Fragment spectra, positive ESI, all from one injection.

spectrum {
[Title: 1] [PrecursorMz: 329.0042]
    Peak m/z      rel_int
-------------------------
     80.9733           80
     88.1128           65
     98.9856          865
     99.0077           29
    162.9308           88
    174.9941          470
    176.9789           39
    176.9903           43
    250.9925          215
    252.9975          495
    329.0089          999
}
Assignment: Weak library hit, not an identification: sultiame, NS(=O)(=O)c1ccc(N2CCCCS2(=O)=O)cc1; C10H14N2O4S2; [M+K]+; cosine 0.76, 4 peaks. Fragments with one fitting formula: 88.1128 C5H14N+. RT 2.2 min.

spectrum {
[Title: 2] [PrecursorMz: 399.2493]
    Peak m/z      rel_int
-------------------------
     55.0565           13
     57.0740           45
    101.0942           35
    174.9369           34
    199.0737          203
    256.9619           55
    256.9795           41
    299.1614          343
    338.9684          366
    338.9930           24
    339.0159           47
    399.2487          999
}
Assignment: Tentative composition C18H40O7P+. RT 2.1 min.

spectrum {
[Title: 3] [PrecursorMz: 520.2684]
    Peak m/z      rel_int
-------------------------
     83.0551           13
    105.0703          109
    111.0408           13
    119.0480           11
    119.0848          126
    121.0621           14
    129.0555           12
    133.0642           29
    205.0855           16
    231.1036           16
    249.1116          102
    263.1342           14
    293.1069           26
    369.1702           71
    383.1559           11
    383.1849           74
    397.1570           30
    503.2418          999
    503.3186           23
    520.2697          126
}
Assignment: Tentative composition C31H38NO6+. Estimated probability 0.58. RT 1.7 min.
Fragment ions: 105.0703: C8H9+; 119.0848: C9H11+; 249.1116: C14H17O4+; 369.1702: C22H25O5+; 383.1849: C23H27O5+; 503.2418: C31H35O6+ loss of NH3; 520.2697: C31H38NO6+ precursor

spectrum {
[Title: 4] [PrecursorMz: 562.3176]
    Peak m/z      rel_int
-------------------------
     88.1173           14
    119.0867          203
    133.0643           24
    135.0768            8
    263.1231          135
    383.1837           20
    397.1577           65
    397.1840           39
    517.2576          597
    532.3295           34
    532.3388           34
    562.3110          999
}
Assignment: Tentative composition C26H52KNO7P+. What was isolated is the M+2 isotope of that ion. Estimated probability 0.56. RT 1.8 min.

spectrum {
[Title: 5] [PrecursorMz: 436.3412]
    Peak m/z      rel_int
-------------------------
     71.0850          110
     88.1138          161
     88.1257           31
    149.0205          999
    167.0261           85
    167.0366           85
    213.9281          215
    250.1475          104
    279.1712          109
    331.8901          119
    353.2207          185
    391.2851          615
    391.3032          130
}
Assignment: Ion formula C26H46NO4+; adduct and structure open. This scan alone may not settle the call. RT 2.4 min.

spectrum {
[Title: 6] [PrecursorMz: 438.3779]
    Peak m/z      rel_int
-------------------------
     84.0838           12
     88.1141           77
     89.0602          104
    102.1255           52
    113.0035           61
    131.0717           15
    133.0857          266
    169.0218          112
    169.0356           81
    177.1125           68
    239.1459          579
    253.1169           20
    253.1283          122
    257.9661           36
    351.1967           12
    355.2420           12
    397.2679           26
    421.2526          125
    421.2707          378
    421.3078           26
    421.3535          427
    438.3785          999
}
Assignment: Tentative composition C23H52NO6+. This scan alone may not settle the call. RT 2.3 min.

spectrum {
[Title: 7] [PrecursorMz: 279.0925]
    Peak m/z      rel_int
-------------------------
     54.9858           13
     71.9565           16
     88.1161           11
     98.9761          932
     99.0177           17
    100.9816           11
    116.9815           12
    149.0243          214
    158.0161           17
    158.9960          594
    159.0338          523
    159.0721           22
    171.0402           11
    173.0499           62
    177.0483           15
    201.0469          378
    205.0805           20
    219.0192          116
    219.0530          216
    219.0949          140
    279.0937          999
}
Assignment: Ion formula C18H16OP+; adduct and structure open. Much of the strong signal is not assigned to this ion. RT 2.3 min.

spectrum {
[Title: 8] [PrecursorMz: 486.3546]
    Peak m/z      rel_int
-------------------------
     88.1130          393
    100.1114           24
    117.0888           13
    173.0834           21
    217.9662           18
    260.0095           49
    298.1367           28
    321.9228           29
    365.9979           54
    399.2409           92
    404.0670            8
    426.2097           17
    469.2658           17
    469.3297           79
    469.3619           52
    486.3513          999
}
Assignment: Ranked ion formulas (unconfirmed): C30H48NO4+, score 0.34. Precursor loses NH3 to 469.3297. Fragments with one fitting formula: 100.1114 C6H14N+, 88.1130 C5H14N+. RT 1.8 min.

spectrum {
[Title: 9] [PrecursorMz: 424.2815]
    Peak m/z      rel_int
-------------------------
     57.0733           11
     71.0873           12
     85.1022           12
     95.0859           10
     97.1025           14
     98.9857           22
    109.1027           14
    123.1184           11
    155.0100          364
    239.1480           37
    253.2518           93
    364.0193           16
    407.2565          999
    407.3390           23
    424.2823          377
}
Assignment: Ranked ion formulas (unconfirmed): C20H43NO6P+, score 0.67. Assuming C20H43NO6P+: assigned ions: 407.2565 C20H40O6P+, 253.2518 C17H33O+, 155.0100 C3H8O5P+. Precursor loses NH3 to 407.2565. RT 1.7 min.

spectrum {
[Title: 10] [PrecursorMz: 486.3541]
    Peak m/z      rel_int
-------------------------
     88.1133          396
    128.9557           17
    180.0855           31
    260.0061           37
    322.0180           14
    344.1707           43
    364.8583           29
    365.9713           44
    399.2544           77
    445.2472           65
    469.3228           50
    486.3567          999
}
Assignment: Tentative composition C28H49NNaO4+. This ion alone may not settle the call. Estimated probability 0.71. RT 2.3 min.
Fragment ions: 88.1133: C5H14N+; 486.3567: C28H49NNaO4+ precursor

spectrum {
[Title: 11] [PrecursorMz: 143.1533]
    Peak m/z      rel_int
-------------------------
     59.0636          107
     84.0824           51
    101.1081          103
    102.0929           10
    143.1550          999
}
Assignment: Ion C8H19N2+, likely [M+H]+ of C8H18N2; structure open. RT 2.2 min.

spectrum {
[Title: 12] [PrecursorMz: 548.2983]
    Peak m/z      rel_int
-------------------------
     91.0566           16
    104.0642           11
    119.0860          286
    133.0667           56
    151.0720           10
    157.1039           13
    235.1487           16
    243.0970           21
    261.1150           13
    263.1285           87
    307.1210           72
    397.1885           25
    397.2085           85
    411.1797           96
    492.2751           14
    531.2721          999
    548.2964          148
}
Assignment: Ion C33H42NO6+, likely [M+NH4]+ of C33H38O6; structure open. Estimated probability 0.90. RT 2.1 min.
Fragment ions: 119.0860: C9H11+; 263.1285: C15H19O4+; 411.1797: C24H27O6+; 531.2721: C33H39O6+ loss of NH3; 548.2964: C33H42NO6+ precursor

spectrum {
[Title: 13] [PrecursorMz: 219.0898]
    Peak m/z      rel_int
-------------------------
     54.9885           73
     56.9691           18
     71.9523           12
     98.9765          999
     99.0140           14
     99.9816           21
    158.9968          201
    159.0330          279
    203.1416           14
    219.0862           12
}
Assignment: Reads as metal adduct ion. Estimated probability 0.71. RT 2.5 min.

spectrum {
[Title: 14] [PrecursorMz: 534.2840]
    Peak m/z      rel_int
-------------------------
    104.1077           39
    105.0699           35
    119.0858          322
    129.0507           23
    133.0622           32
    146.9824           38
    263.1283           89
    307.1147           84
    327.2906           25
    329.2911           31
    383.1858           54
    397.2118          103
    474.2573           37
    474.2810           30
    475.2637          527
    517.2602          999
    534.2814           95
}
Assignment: Precursor loses NH3 to 517.2602. Fragments with one fitting formula: 119.0858 C9H11+. RT 1.8 min.

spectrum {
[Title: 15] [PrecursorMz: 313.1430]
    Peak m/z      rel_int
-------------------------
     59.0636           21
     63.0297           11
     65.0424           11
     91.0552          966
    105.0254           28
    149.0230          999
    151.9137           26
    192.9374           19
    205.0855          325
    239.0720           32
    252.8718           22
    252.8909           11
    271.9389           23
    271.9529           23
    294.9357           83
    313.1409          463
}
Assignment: [M+H]+ of C19H20O4; probably Benzyl butyl phthalate, CCCCOC(=O)c1ccccc1C(=O)OCc1ccccc1 or a near isomer. Estimated probability 0.81. RT 2.2 min.
Fragment ions: 91.0552: C7H7+; 149.0230: C8H5O3+; 205.0855: C12H13O3+; 313.1409: C19H21O4+ precursor
Structure candidates for C19H20O4 [M+H]+, most likely first: Benzyl butyl phthalate, CCCCOC(=O)c1ccccc1C(=O)OCc1ccccc1, p=45%; other, p=55%

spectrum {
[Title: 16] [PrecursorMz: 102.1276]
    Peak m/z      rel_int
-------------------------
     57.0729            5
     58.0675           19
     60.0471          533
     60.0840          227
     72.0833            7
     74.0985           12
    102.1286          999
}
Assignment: Tentative composition C6H16N+. RT 2.3 min.

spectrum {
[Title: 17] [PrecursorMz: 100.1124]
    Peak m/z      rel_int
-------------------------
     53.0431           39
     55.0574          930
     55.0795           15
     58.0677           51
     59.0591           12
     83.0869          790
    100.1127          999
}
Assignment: Ion formula C6H14N+; adduct and structure open. RT 2.4 min.

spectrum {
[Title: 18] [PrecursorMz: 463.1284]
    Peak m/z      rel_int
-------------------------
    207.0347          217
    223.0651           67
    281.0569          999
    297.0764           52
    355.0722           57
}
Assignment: Reads as siloxane background ion. This scan alone may not settle the call. Estimated probability 0.93. RT 2.1 min.

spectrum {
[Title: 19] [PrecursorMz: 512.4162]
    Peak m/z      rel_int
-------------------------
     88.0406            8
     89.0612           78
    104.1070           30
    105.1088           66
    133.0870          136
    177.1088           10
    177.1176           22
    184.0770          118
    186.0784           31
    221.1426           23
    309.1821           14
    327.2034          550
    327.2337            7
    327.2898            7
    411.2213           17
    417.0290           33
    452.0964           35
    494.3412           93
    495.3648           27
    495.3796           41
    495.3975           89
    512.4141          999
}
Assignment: Ion C26H58NO8+, likely [M+NH4]+ of C26H54O8; structure open. This scan alone may not settle the call. Estimated probability 0.78. RT 2.3 min.
Fragment ions: 133.0870: C6H13O3+; 327.2034: C14H31O8+; 512.4141: C26H58NO8+ precursor
Structure candidates for C26H54O8 [M+NH4]+, most likely first: Dodecylheptaglycol, CCCCCCCCCCCCOCCOCCOCCOCCOCCOCCOCCO, p=34%; other, p=66%

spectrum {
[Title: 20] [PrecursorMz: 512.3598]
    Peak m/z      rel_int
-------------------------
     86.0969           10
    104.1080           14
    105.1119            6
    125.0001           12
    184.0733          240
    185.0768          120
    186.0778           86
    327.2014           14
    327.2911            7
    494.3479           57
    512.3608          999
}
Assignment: Precursor loses H2O to 494.3479. Fragments with one fitting formula: 104.1080 C5H14NO+. RT 1.8 min.

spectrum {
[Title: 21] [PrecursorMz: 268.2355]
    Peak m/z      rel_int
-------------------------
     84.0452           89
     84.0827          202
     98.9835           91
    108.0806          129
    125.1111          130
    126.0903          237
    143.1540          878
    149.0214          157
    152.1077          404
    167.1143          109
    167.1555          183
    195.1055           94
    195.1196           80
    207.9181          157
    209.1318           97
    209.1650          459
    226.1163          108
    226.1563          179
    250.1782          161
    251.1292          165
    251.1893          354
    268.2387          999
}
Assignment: Fragments with one fitting formula: 143.1540 C8H19N2+. RT 2.1 min.

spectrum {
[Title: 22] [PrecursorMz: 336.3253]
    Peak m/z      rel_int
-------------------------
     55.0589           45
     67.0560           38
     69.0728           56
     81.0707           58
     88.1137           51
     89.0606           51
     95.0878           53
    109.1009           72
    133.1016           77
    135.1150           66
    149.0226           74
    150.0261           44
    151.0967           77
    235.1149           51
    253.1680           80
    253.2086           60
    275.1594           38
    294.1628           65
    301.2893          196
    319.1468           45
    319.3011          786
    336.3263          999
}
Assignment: Tentative composition C22H42NO+. Estimated probability 0.79. RT 1.9 min.
Fragment ions: 81.0707: C6H9+; 109.1009: C8H13+; 133.1016: C10H13+; 301.2893: C22H37+ loss of H2O + NH3; 319.3011: C22H39O+ loss of NH3; 336.3263: C22H42NO+ precursor

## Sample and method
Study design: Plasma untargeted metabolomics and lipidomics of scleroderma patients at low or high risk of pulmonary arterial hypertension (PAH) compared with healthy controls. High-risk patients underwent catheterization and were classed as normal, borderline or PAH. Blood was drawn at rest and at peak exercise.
Run type: standard
Method: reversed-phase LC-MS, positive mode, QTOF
Material: lipid standards
Study: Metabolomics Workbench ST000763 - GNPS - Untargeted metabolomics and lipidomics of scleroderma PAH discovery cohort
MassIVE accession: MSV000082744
